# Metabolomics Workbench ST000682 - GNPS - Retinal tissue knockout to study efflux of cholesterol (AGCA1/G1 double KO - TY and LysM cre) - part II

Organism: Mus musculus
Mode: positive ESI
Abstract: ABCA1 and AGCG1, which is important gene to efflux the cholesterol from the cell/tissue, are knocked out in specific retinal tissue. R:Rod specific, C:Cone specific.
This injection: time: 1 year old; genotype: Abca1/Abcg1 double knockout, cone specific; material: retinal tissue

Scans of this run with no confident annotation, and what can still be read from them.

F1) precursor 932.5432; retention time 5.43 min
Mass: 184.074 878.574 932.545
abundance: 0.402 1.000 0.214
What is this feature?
Composition C52H80NNaO10P+; not identified further. This ion alone may not settle the call.

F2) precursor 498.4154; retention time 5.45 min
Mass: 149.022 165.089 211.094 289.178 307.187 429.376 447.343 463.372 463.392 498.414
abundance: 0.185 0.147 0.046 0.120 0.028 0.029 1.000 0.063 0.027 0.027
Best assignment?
Composition C29H56NO5+; not identified further. A better scan would help confirm this. Some main peaks are unassigned, so the spectrum may be mixed.

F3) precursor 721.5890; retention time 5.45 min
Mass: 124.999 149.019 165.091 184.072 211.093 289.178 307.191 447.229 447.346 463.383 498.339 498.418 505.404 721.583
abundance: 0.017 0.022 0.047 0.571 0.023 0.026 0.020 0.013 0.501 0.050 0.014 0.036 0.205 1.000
ion: - - [C10H13O2+] [C5H15NO4P+] - [C18H25O3+] - - - - - - [C28H58O5P+] [C39H82N2O7P+ (precursor)]
What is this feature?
C39H82N2O7P+; most likely C39H81N2O7P as [M+H]+. No structure assigned. A better scan would help confirm this. Estimated probability 0.77.

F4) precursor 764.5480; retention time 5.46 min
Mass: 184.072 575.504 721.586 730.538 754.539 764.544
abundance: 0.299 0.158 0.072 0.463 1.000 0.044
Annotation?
Best ion formula, uncertain: C40H79NO10P+. Some main peaks are unassigned, so the spectrum may be mixed.

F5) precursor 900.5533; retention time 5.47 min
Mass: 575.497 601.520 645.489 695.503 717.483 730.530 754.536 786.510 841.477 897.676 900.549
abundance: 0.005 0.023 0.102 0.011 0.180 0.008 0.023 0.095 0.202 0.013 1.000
ion: - [C39H69O4+] - - - - - - [C49H71NaO8P+ loss of C3H9N] - [C52H80NNaO8P+ (precursor)]
What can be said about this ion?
Probably PC 44:12, C52H80NO8P, as [M+Na]+. A better scan would help confirm this. Estimated probability 0.77.

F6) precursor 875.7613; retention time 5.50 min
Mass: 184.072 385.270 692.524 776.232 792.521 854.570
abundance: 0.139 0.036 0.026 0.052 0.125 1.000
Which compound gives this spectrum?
Best ion formula, uncertain: C50H104N2O7P+. Some main peaks are unassigned, so the spectrum may be mixed.

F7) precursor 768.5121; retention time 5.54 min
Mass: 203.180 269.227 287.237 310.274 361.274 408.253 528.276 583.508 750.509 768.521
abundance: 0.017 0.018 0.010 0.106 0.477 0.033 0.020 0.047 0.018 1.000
ion: - - - [C19H36NO2+] [C23H37O3+] - - [C39H67O3+] - [C42H75NO9P+ (precursor)]
What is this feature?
A weak lead: PS O-36:5, C42H74NO9P, [M+H]+. Estimated probability 0.55.

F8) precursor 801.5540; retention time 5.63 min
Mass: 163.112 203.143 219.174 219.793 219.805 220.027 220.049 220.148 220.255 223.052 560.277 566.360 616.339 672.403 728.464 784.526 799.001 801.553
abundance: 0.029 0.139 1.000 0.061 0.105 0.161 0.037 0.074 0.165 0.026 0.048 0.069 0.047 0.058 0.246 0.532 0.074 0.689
ion: - [C14H19O+] [C15H23O+] - - - - - - - [C32H38N3O6+] - [C36H46N3O6+] [C40H54N3O6+] [C44H62N3O6+ loss of C4H11N] [C48H70N3O6+ loss of NH3] - [C48H73N4O6+ (precursor)]
Identity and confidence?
[M+NH4]+ of C48H69N3O6; best candidate, uncertain: Irganox 3114, CC(C)(C)c1cc(Cn2c(=O)n(Cc3cc(C(C)(C)C)c(O)c(C(C)(C)C)c3)c(=O)n(Cc3cc(C(C)(C)C)c(O)c(C(C)(C)C)c3)c2=O)cc(C(C)(C)C)c1O. Likely class: Benzene and substituted derivatives. Estimated probability 0.65.
Candidates for C48H69N3O6 [M+NH4]+, with the chance of each: Irganox 3114, CC(C)(C)c1cc(Cn2c(=O)n(Cc3cc(C(C)(C)C)c(O)c(C(C)(C)C)c3)c(=O)n(Cc3cc(C(C)(C)C)c(O)c(C(C)(C)C)c3)c2=O)cc(C(C)(C)C)c1O, p=0.65; not listed, p=0.35

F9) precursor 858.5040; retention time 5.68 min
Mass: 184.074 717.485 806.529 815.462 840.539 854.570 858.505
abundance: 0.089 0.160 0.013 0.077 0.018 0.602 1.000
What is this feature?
Best ion formula, uncertain: C49H74NNaO8P+.

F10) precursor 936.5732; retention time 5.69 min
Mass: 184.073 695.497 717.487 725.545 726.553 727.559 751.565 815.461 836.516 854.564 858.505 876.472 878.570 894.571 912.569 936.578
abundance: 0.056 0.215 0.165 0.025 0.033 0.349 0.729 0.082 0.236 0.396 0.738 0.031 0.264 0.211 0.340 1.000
ion: [C5H15NO4P+] - [C42H70O7P+] - - - - - [C53H73O6P+•] [C50H81NO8P+ loss of C4H2O2] [C51H73NO8P+ loss of C3H10O2] - [C52H81NO8P+ loss of C2H2O2] [C53H83O9P+•] - [C54H83NO10P+ (precursor)]
Identity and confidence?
A weak lead: PS 48:12, C54H82NO10P, [M+H]+. Estimated probability 0.68.

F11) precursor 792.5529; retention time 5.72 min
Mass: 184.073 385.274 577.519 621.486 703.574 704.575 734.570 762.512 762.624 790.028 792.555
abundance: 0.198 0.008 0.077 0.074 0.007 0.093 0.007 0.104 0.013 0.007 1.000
ion: [C5H15NO4P+] - [C37H69O4+] - - [C43H79NO4P+ loss of C2O4] - - - - [C45H79NO8P+ (precursor)]
Identity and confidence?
Best ion formula, uncertain: C45H79NO8P+. Likely class: Glycerophospholipids. A better scan would help confirm this. Estimated probability 0.84.

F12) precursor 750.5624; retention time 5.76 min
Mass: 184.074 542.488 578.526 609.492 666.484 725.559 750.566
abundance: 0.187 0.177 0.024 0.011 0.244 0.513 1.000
ion: [C5H15NO4P+] - [C33H73NO4P+] - [C38H69NO6P+ loss of C2H12O3] - [C40H81NO9P+ (precursor)]
Which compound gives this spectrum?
Best ion formula, uncertain: C40H81NO9P+. Likely class: Glycerophospholipids. A better scan would help confirm this. Estimated probability 0.68.

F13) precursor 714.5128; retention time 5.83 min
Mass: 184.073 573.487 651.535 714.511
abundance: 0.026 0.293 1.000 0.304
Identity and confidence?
Best ion formula, uncertain: C39H73NO8P+. A better scan would help confirm this. Some main peaks are unassigned, so the spectrum may be mixed.

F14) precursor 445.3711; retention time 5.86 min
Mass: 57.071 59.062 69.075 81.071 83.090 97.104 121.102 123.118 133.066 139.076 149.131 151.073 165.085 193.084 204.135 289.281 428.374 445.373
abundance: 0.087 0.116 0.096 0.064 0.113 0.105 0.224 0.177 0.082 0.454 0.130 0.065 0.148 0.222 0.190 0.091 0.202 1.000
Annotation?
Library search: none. Formula: undetermined. Small ions: 139.076 C8H11O2+, 121.102 C9H13+, 81.071 C6H9+.

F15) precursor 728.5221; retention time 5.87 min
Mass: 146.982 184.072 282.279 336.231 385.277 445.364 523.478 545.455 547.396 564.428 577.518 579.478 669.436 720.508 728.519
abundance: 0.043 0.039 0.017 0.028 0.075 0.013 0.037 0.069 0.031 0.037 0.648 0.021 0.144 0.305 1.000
ion: [C2H5NaO4P+] - - - - - - - - - - - - - [C38H76NNaO8P+ (precursor)]
Best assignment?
Probably PC 30:0, C38H76NO8P, as [M+Na]+. A better scan would help confirm this. Estimated probability 0.73.

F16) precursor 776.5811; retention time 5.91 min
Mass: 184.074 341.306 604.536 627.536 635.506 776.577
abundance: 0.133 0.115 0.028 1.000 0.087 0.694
ion: [C5H15NO4P+] [C21H41O3+] - [C41H71O4+] - [C42H83NO9P+ (precursor)]
Identity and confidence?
Probably PS O-36:1, C42H82NO9P, as [M+H]+. Estimated probability 0.82.

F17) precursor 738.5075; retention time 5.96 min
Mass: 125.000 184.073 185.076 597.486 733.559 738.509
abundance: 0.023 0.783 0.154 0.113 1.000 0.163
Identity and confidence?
Best ion formula, uncertain: C41H73NO8P+. Some main peaks are unassigned, so the spectrum may be mixed.

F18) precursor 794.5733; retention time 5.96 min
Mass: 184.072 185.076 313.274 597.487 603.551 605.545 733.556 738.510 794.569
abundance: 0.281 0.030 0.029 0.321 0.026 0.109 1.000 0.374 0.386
ion: [C5H15NO4P+] - - - - - [C44H78O6P+ loss of CH3NO2] [C41H73NO8P+ loss of C4H8] [C45H81NO8P+ (precursor)]
Annotation?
Best ion formula, uncertain: C45H81NO8P+. Estimated probability 0.51.

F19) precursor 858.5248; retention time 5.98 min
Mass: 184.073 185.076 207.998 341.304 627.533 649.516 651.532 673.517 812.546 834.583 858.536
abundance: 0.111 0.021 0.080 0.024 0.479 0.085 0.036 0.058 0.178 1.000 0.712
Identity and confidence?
Best ion formula, uncertain: C46H78NNaO10P+. This ion alone may not settle the call.

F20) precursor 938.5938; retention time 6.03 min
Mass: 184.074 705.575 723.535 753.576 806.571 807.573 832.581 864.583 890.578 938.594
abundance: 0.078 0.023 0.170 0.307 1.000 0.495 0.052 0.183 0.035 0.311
ion: [C5H15NO4P+] - - - - - - - - [C54H85NO10P+ (precursor)]
Annotation?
A weak lead: PS 48:11, C54H84NO10P, [M+H]+. Estimated probability 0.63.

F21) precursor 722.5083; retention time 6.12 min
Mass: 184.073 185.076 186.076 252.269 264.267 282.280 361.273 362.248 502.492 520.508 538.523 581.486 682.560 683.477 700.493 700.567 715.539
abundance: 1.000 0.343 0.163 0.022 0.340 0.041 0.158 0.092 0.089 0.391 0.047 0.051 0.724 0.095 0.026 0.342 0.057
ion: [C5H15NO4P+] - - - [C18H34N+] [C18H36NO+] [C23H37O3+] [C25H32NO+] - [C34H66NO2+] - - - - - - -
What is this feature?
Best ion formula, uncertain: C41H73NO7P+. A better scan would help confirm this. Estimated probability 0.56.

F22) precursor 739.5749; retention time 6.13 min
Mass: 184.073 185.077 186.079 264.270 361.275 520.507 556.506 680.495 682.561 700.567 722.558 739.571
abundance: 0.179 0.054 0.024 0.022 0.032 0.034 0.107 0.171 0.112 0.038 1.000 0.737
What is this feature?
Best ion formula, uncertain: C40H81N2NaO6P+.

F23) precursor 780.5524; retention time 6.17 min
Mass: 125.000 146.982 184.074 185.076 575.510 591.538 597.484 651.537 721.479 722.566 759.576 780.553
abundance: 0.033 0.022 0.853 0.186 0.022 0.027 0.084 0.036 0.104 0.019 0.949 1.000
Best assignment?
Composition C44H79NO8P+; not identified further.

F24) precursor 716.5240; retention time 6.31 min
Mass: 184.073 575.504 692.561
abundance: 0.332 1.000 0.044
ion: [C5H15NO4P+] [C37H67O4+] -
Which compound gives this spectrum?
Best ion formula, uncertain: C39H75NO8P+. Likely class: Glycerophospholipids. Estimated probability 0.87.

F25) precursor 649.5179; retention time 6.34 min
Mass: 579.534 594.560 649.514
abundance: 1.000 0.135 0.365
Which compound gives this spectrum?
Best ion formula, uncertain: C38H69N2O6+. A better scan would help confirm this. Some main peaks are unassigned, so the spectrum may be mixed.
